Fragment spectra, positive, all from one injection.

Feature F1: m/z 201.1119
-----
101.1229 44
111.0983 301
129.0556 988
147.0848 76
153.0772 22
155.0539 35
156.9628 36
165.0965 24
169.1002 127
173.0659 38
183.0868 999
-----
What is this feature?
Ion formula probably C10H17O4+. This scan alone may not settle the call. Much of the strong signal is not assigned to this ion. RT 58 s.

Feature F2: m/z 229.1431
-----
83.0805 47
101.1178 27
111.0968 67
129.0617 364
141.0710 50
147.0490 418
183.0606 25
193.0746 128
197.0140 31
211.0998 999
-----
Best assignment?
Ion formula probably C12H21O4+. This scan alone may not settle the call. Much of the strong signal is not assigned to this ion. RT 63 s.

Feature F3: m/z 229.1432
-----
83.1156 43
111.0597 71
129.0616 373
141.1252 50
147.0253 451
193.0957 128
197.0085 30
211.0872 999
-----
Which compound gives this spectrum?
Ion formula probably C12H21O4+. This scan alone may not settle the call. Much of the strong signal is not assigned to this ion. RT 62 s.

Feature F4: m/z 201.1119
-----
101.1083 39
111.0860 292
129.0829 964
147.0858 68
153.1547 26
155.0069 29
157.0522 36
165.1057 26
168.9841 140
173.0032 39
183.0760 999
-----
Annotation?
Ion formula probably C10H17O4+. This scan alone may not settle the call. Much of the strong signal is not assigned to this ion. RT 64 s.

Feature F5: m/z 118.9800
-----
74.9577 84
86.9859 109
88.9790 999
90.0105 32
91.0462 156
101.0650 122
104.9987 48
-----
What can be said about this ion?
Reads as inorganic or metal-containing ion. Confidence 0.80. RT 60 s.

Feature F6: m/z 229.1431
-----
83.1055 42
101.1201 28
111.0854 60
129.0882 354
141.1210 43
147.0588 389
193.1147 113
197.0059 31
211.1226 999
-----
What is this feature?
Ion formula C12H21O4+; adduct and structure open. This scan alone may not settle the call. Much of the strong signal is not assigned to this ion. RT 59 s.

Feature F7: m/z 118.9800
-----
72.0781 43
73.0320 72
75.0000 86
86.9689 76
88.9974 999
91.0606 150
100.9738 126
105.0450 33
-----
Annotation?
Reads as inorganic or metal-containing ion. This scan alone may not settle the call. Confidence 0.78. RT 61 s.

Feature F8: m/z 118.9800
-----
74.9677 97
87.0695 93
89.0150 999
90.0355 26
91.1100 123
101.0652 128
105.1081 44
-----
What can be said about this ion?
Reads as inorganic or metal-containing ion. This scan alone may not settle the call. Confidence 0.78. RT 65 s.

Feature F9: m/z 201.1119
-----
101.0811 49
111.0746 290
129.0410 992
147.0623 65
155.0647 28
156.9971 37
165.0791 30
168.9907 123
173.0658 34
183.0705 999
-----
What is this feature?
Ion formula probably C10H17O4+. This scan alone may not settle the call. Much of the strong signal is not assigned to this ion. RT 62 s.

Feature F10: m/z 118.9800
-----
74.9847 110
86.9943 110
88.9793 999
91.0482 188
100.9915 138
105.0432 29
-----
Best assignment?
Reads as inorganic or metal-containing ion. This scan alone may not settle the call. Confidence 0.78. RT 64 s.

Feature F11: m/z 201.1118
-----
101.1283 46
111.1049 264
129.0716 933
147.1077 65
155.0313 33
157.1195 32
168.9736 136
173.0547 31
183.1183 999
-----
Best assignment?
Ion formula probably C10H17O4+. This scan alone may not settle the call. Much of the strong signal is not assigned to this ion. RT 61 s.

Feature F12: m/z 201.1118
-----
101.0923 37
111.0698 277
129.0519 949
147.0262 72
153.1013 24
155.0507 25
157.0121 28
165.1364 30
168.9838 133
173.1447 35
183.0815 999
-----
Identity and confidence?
Ion formula probably C10H17O4+. This scan alone may not settle the call. Much of the strong signal is not assigned to this ion. RT 65 s.

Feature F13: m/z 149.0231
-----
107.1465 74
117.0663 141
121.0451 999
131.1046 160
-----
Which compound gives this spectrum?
Ion formula probably C8H5O3+. This scan alone may not settle the call. Much of the strong signal is not assigned to this ion. RT 62 s.

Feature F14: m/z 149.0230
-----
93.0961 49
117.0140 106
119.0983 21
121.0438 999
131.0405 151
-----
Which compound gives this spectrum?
Ion formula probably C8H5O3+. This scan alone may not settle the call. Much of the strong signal is not assigned to this ion. RT 61 s.

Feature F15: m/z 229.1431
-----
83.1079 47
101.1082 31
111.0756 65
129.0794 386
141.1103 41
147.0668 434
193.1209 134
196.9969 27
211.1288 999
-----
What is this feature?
Ion formula probably C12H21O4+. This scan alone may not settle the call. RT 64 s.

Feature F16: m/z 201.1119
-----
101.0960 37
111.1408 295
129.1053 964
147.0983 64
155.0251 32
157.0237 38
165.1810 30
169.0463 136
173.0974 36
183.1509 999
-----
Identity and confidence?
Ion formula probably C10H17O4+. This scan alone may not settle the call. Much of the strong signal is not assigned to this ion. RT 60 s.

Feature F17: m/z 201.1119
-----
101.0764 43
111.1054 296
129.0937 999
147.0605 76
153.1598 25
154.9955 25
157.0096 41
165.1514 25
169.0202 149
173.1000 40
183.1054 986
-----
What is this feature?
Ion formula probably C10H17O4+. This scan alone may not settle the call. Much of the strong signal is not assigned to this ion. RT 56 s.

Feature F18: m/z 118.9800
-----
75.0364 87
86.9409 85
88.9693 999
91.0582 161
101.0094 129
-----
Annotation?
Reads as inorganic or metal-containing ion. This scan alone may not settle the call. Confidence 0.78. RT 57 s.

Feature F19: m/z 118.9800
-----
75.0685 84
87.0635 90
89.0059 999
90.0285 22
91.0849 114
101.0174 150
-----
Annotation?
Reads as inorganic or metal-containing ion. This scan alone may not settle the call. Confidence 0.78. RT 63 s.

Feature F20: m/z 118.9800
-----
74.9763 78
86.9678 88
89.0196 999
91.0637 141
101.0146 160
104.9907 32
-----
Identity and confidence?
Reads as inorganic or metal-containing ion. This scan alone may not settle the call. Confidence 0.78. RT 59 s.

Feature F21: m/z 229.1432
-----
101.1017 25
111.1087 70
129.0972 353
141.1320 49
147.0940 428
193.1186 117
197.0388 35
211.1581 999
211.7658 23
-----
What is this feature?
Ion formula probably C12H21O4+. This scan alone may not settle the call. Much of the strong signal is not assigned to this ion. RT 57 s.

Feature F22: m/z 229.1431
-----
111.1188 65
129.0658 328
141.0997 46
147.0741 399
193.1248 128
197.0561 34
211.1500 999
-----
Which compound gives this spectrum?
Ion formula probably C12H21O4+. This scan alone may not settle the call. Much of the strong signal is not assigned to this ion. RT 60 s.

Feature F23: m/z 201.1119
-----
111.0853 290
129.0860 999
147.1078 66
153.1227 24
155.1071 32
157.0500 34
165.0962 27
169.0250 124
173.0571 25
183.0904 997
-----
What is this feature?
Ion formula probably C10H17O4+. This scan alone may not settle the call. Much of the strong signal is not assigned to this ion. RT 57 s.

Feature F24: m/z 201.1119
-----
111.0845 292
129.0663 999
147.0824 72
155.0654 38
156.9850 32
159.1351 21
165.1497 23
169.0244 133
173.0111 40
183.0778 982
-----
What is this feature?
Ion formula probably C10H17O4+. This scan alone may not settle the call. Much of the strong signal is not assigned to this ion. RT 59 s.

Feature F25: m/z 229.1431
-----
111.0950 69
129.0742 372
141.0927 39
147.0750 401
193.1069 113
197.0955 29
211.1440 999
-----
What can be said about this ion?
Ion formula probably C12H21O4+. This scan alone may not settle the call. Much of the strong signal is not assigned to this ion. RT 58 s.

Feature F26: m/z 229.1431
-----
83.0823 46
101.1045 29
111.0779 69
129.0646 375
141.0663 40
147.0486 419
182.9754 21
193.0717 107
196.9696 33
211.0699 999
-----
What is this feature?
Ion formula probably C12H21O4+. This scan alone may not settle the call. Much of the strong signal is not assigned to this ion. RT 61 s.

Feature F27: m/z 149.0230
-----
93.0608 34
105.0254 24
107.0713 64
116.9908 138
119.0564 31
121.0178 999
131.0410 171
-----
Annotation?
Ion formula probably C8H5O3+. This scan alone may not settle the call. Much of the strong signal is not assigned to this ion. RT 59 s.

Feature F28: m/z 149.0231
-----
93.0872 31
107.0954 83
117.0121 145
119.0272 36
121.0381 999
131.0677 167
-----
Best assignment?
Ion formula probably C8H5O3+. This scan alone may not settle the call. Much of the strong signal is not assigned to this ion. RT 60 s.

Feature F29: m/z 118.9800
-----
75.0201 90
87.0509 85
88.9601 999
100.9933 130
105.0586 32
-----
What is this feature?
Reads as inorganic or metal-containing ion. This scan alone may not settle the call. Confidence 0.78. RT 58 s.

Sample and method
MS platform: LTQ Orbitrap Velos (Thermo Scientific)
Preparation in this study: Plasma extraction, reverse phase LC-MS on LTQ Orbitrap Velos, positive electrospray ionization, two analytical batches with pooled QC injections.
Run type: pooled QC
Study: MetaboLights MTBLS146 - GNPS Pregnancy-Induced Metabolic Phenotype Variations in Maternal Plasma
Keywords: Homo sapiens
